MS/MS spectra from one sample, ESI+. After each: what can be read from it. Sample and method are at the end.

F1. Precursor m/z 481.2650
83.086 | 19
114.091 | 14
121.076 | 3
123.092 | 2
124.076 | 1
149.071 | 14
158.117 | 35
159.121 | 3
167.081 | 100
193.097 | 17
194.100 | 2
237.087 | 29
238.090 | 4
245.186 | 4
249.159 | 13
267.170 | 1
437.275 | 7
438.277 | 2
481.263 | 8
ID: Composition C20H42NaO11+; not identified further. Another ion of the same compound would help confirm this. Some main peaks are unassigned, so the spectrum may be mixed. Eluted at 145 s.

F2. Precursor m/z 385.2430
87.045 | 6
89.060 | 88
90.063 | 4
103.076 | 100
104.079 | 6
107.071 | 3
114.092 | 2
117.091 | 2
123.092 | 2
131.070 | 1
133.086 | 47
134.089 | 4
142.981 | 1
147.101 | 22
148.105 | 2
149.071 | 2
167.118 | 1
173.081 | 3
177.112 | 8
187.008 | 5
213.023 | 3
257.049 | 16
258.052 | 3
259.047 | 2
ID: Tentatively COCCOCCOCCOCCOCCOCCOCCOCCO (C17H36O9, [M+H]+). Likely class: Organooxygen compounds. Confidence 0.53. Eluted at 144 s.
Fragment ions: 87.045 C4H7O2+; 89.060 C4H9O2+; 103.076 C5H11O2+; 133.086 C6H13O3+; 147.101 C7H15O3+; 177.112 C8H17O4+; 187.008 C3H7O9+
Possible structures for C17H36O9 [M+H]+ (probability): COCCOCCOCCOCCOCCOCCOCCOCCO 53%; none of these 47%

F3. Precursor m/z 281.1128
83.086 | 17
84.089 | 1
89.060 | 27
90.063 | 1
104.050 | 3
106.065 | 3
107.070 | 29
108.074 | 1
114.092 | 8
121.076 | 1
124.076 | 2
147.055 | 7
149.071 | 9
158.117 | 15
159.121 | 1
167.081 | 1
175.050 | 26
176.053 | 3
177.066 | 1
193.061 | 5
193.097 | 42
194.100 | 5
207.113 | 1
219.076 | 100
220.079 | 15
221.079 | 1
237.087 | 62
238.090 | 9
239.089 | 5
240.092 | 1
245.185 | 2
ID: By mass alone: 89.060 C4H9O2+, 83.086 C6H11+. Formula candidates: C13H17N2O5+ 0.37. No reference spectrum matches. Eluted at 145 s.

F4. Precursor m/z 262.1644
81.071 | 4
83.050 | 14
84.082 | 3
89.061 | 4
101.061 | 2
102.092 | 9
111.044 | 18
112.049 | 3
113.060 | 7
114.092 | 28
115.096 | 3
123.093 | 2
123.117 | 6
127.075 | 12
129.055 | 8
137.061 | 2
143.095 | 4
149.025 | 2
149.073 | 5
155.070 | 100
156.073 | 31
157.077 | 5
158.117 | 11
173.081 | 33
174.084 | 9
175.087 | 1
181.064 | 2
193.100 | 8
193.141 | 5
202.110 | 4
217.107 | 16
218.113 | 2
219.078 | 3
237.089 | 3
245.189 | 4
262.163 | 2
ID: Likely formula C12H23NO5 ([M+H]+, ion C12H24NO5+). Confidence 0.85. Eluted at 143 s.
Fragment ions: 83.050 C5H7O+; 89.061 C4H9O2+; 102.092 C5H12NO+; 111.044 C6H7O2+; 113.060 C6H9O2+; 114.092 C6H12NO+; 123.117 C9H15+; 127.075 C7H11O2+; 129.055 C6H9O3+; 158.117 C8H16NO2+; 202.110 C9H16NO4+; 217.107 C10H17O5+; 262.163 C12H24NO5+ (precursor)

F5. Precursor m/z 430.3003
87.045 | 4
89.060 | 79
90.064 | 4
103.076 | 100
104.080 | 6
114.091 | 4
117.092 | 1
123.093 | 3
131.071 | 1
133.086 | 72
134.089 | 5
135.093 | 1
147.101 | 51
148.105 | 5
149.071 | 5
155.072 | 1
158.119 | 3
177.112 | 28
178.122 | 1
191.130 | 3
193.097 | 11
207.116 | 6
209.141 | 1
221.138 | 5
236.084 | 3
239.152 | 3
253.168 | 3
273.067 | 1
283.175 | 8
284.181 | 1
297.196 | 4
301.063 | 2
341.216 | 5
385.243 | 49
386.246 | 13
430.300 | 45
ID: Losses from the precursor: C2H7N to 385.243. By mass alone: 89.060 C4H9O2+. No confident formula. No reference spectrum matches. Eluted at 146 s.

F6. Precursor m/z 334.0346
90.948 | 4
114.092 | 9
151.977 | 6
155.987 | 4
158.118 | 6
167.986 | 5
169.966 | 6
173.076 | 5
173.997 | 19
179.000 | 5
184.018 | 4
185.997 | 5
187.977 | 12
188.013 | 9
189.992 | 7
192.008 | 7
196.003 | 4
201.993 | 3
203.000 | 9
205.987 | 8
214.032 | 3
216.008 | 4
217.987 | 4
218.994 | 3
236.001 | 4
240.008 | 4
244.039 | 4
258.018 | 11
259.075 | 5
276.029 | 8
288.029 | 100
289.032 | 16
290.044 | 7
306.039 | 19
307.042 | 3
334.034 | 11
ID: Likely iron adduct ion: FeC11H18O8+. Confidence 0.80. Eluted at 143 s.

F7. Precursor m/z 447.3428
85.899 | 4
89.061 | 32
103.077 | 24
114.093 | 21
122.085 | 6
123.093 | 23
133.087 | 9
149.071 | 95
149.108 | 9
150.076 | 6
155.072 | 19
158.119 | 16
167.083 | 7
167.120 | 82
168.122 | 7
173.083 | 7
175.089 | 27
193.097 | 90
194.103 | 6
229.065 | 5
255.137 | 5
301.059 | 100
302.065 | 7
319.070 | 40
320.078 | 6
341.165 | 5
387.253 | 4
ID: By mass alone: 167.120 C9H15N2O+, 123.093 C7H11N2+, 89.061 C4H9O2+. No confident formula. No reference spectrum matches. Eluted at 144 s.

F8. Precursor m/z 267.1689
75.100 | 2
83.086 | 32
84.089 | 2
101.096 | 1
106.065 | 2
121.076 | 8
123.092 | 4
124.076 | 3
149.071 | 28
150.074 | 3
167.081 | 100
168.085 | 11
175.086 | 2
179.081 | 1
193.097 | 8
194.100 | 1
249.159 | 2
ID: Best ion formula, uncertain: C14H23N2O3+. Confidence 0.86. Eluted at 146 s.
Fragment ions: 83.086 C6H11+; 121.076 C7H9N2+; 123.092 C7H11N2+; 149.071 C8H9N2O+; 167.081 C8H11N2O2+; 193.097 C10H13N2O2+

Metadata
Organism or sample type: Homo sapiens
Mass spectrometer: Q Exactive
Study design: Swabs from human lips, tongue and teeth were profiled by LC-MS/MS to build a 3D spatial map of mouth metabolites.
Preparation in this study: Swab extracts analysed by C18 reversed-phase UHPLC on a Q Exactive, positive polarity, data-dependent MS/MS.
Material: mouth swab
Method: C18 RP-UHPLC, Q Exactive, positive mode
Data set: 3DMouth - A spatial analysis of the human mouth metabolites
